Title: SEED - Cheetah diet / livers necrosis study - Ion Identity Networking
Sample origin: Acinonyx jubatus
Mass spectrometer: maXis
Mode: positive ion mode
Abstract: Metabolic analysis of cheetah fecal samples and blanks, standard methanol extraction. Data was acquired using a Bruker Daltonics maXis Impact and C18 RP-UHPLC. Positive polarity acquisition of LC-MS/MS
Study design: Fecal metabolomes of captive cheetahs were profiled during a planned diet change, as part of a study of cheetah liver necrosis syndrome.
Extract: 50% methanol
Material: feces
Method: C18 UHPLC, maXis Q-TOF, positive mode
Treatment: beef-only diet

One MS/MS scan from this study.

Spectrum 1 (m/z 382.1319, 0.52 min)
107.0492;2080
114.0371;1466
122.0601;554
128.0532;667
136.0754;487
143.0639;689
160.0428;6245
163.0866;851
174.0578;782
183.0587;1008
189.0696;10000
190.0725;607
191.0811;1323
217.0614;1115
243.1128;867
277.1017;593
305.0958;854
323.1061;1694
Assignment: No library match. Formula: undetermined. By mass alone: 122.0601 C7H8NO+, 107.0492 C7H7O+.
